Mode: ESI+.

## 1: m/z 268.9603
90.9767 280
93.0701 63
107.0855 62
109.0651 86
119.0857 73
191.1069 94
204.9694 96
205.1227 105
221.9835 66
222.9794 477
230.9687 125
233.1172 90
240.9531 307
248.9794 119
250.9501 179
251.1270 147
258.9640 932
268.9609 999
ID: Likely inorganic or metal-containing ion. A better scan would help confirm this. Eluted at 0.6 min.

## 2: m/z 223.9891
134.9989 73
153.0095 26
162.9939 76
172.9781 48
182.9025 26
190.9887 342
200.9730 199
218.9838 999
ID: Likely metal adduct ion. Eluted at 0.6 min.

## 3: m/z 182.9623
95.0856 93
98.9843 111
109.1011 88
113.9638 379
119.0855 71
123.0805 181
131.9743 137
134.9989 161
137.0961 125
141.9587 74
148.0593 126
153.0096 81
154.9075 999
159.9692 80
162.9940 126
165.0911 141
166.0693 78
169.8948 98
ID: Likely inorganic or metal-containing ion. A better scan would help confirm this. Eluted at 0.6 min.

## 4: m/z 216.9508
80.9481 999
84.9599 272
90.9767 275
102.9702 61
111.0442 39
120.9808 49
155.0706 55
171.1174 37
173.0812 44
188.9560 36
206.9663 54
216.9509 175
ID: Likely inorganic or metal-containing ion. Eluted at 0.6 min.

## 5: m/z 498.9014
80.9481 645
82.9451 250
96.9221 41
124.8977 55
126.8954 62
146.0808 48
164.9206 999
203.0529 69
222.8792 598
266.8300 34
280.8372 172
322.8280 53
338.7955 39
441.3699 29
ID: Likely inorganic or metal-containing ion. Eluted at 0.6 min.

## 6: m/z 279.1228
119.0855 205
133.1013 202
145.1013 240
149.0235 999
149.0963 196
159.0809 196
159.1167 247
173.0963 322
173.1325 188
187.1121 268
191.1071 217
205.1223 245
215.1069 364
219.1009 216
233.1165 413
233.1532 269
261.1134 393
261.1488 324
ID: Precursor loses H2O to 261.1134, CH2O2 to 233.1165, CH2O2 + H2O to 215.1069, C2H2O3 to 205.1223. By mass alone: 173.1325 C13H17+, 159.1167 C12H15+, 149.0963 C10H13O+, 145.1013 C11H13+, 133.1013 C10H13+, 119.0855 C9H11+. Formula: undetermined. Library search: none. Eluted at 0.3 min.

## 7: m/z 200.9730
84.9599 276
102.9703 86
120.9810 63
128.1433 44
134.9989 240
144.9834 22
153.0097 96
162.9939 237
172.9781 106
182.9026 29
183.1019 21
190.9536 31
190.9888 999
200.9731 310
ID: Probably not a sample metabolite as such: calcium adduct ion, CaC8H3NO3+. Eluted at 0.6 min.

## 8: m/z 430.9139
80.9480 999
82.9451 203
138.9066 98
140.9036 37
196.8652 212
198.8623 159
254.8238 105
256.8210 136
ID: Likely inorganic or metal-containing ion. Eluted at 0.6 min.

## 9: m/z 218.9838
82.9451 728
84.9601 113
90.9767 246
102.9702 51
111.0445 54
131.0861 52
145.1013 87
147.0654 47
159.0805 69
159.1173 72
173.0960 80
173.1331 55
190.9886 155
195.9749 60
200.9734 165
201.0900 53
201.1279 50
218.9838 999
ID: Likely inorganic or metal-containing ion. A better scan would help confirm this. Eluted at 0.6 min.

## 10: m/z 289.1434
145.1012 601 C11H13+ (loss of C6H8O4)
157.1015 654 C12H13+ (loss of C5H8O4)
159.1171 626 C12H15+ (loss of C5H6O4)
161.0963 458 C11H13O+ (loss of C6H8O3)
171.1168 647 C13H15+ (loss of C4H6O4)
185.0961 504 C13H13O+ (loss of C4H8O3)
185.1329 470 C14H17+ (loss of C3H4O4)
199.1120 558 C14H15O+ (loss of C3H6O3)
203.1060 490 C13H15O2+ (loss of C4H6O2)
217.1217 629 C14H17O2+ (loss of C3H4O2)
227.1067 693 C15H15O2+ (loss of C2H6O2)
227.1425 490 C16H19O+ (loss of CH2O3)
231.1014 548 C14H15O3+ (loss of C3H6O)
231.1379 601 C15H19O2+ (loss of C2H2O2)
245.1161 870
245.1535 939 C16H21O2+ (loss of CO2)
273.1134 795
273.1490 999
ID: Composition C17H21O4+; not identified further. Eluted at 0.2 min.

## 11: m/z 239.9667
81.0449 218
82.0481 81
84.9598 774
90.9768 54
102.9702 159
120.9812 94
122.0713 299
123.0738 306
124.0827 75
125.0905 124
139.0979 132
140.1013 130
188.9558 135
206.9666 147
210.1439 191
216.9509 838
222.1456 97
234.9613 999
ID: Likely inorganic or metal-containing ion. A better scan would help confirm this. Eluted at 0.6 min.

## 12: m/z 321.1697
119.0854 539 C9H11+
145.1007 424 C11H13+ (loss of C7H12O5)
159.1169 474 C12H15+ (loss of C6H10O5)
171.1171 489 C13H15+ (loss of C5H10O5)
173.0968 421 C12H13O+ (loss of C6H12O4)
173.1325 422 C13H17+ (loss of C5H8O5)
187.1119 536 C13H15O+ (loss of C5H10O4)
201.1277 518 C14H17O+ (loss of C4H8O4)
215.1073 555 C14H15O2+ (loss of C4H10O3)
229.1221 574 C15H17O2+ (loss of C3H8O3)
257.1166 579 C16H17O3+ (loss of C2H8O2)
257.1539 613 C17H21O2+ (loss of CH2O2 + H2O)
275.1282 753 C16H19O4+ (loss of C2H6O)
275.1649 471 C17H23O3+ (loss of CH2O2)
285.1491 545 C18H21O3+ (loss of 2 H2O)
303.1236 701
303.1596 999 C18H23O4+ (loss of H2O)
321.1712 954 precursor
ID: Likely formula C18H24O5 ([M+H]+, ion C18H25O5+). Eluted at 0.2 min.

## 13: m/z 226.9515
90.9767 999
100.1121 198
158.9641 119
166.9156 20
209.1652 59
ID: Likely inorganic or metal-containing ion. Eluted at 0.6 min.

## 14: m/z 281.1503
81.0449 31 C4H5N2+
122.0713 149
123.0792 79
124.0870 27
147.0917 84 C9H11N2+ (loss of C5H10O4)
165.0775 25
165.1021 23 C9H13N2O+ (loss of C5H8O3)
217.1346 10 C13H17N2O+ (loss of CH2O2 + H2O)
219.1495 9 C13H19N2O+ (loss of CH2O3)
221.1423 17
235.1449 10 C13H19N2O2+ (loss of CH2O2)
245.1287 181 C14H17N2O2+ (loss of 2 H2O)
249.1329 14
253.1661 46
263.1058 19
263.1390 206 C14H19N2O3+ (loss of H2O)
264.1237 8 C14H18NO4+ (loss of NH3)
281.1510 999 precursor
ID: Composition C14H21N2O4+; not identified further. A better scan would help confirm this. Eluted at 0.7 min.

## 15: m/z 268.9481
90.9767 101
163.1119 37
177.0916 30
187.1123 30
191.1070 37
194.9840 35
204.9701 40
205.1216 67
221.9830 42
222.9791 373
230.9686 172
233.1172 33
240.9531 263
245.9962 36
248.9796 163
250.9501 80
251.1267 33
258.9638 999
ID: Likely inorganic or metal-containing ion. Eluted at 0.6 min.

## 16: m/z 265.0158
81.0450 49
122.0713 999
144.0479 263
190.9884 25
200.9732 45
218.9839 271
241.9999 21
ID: Likely inorganic or metal-containing ion. A better scan would help confirm this. Eluted at 0.6 min.

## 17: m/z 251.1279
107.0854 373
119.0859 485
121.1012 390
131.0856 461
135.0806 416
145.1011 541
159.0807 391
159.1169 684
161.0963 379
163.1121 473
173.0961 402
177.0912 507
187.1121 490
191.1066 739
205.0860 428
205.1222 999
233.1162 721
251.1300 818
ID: Precursor loses CH2O2 to 205.1222, C2H4O2 to 191.1066, CH2O2 + H2O to 187.1121, C5H8O4 to 119.0859. By mass alone: 163.1121 C11H15O+, 159.1169 C12H15+, 145.1011 C11H13+, 135.0806 C9H11O+, 131.0856 C10H11+, 121.1012 C9H13+, 119.0859 C9H11+, 107.0854 C8H11+. Formula: undetermined. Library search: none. Eluted at 0.4 min.

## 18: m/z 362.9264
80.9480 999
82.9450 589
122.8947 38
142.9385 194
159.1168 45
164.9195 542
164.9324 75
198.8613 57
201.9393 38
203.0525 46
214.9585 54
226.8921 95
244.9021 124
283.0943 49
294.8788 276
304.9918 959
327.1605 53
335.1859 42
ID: Likely inorganic or metal-containing ion. Eluted at 0.6 min.

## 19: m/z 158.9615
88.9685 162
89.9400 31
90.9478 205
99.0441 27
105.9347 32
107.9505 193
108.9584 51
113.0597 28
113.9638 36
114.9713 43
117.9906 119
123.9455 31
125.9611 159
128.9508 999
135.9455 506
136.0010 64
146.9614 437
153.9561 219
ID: Likely inorganic or metal-containing ion. Eluted at 0.5 min.

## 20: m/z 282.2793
81.0701 292 C6H9+
83.0857 439 C6H11+ (loss of C12H25NO)
95.0857 308 C7H11+ (loss of C11H25NO)
97.0650 189 C6H9O+ (loss of C12H27N)
97.1013 445 C7H13+ (loss of C11H23NO)
100.0758 153 C5H10NO+ (loss of C13H26)
107.0856 172 C8H11+ (loss of C10H25NO)
109.1013 198 C8H13+ (loss of C10H23NO)
111.0807 167 C7H11O+ (loss of C11H25N)
111.1169 227 C8H15+ (loss of C10H21NO)
114.0913 169 C6H12NO+ (loss of C12H24)
121.1012 223 C9H13+ (loss of C9H23NO)
135.1169 262 C10H15+ (loss of C8H21NO)
149.1327 167 C11H17+ (loss of C7H19NO)
247.2421 345 C18H31+ (loss of H2O + NH3)
264.1223 170
265.2533 255 C18H33O+ (loss of NH3)
282.2794 999 precursor
ID: A weak lead: FA 18:1 amide, C18H35NO, [M+H]+. Eluted at 0.1 min.

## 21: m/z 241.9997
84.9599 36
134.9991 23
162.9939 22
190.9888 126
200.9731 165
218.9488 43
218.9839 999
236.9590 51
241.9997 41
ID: Likely inorganic or metal-containing ion. Eluted at 0.6 min.

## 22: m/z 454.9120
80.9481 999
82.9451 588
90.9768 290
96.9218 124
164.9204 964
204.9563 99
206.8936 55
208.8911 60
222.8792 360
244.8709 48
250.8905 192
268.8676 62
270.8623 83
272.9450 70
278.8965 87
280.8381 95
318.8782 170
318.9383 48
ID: Likely inorganic or metal-containing ion. Eluted at 0.6 min.

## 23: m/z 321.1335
133.1014 424 C10H13+ (loss of C7H8O6)
157.1014 477 C12H13+ (loss of C5H8O6)
159.0807 434 C11H11O+ (loss of C6H10O5)
159.1168 544 C12H15+ (loss of C5H6O6)
171.1167 422 C13H15+ (loss of C4H6O6)
173.0960 497 C12H13O+ (loss of C5H8O5)
187.1116 555 C13H15O+ (loss of C4H6O5)
215.1068 656 C14H15O2+ (loss of C3H6O4)
215.1430 425 C15H19O+ (loss of C2H2O5)
229.1222 444 C15H17O2+ (loss of C2H4O4)
243.1383 494 C16H19O2+ (loss of CH2O4)
257.1175 500 C16H17O3+ (loss of CH2O2 + H2O)
257.1536 731
275.1288 700 C16H19O4+ (loss of CH2O2)
275.1647 557
303.1232 771 C17H19O5+ (loss of H2O)
303.1593 999
321.1353 914 precursor
ID: Likely formula C17H20O6 ([M+H]+, ion C17H21O6+). Eluted at 0.2 min.

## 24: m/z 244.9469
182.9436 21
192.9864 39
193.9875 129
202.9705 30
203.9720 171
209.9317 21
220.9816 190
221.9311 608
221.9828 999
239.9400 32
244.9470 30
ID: Likely inorganic or metal-containing ion. Eluted at 0.5 min.

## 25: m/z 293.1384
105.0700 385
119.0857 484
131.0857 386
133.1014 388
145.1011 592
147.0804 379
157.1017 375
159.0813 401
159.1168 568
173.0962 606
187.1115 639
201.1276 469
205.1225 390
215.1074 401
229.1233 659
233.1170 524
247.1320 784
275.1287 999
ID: Precursor loses H2O to 275.1287, CH2O2 to 247.1320, C2H4O2 to 233.1170, CH2O2 + H2O to 229.1233. By mass alone: 159.1168 C12H15+, 157.1017 C12H13+, 145.1011 C11H13+, 133.1014 C10H13+, 131.0857 C10H11+, 119.0857 C9H11+, 105.0700 C8H9+. Formula: undetermined. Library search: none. Eluted at 0.4 min.

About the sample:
Source given for the study: environmental samples
MS platform: Q Exactive
Study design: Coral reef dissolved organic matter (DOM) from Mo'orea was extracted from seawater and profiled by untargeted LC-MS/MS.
Material: seawater DOM (PPL extract)
Setting: coral reef, Mo'orea
Method: Q Exactive LC-MS/MS, PPL extract
Study: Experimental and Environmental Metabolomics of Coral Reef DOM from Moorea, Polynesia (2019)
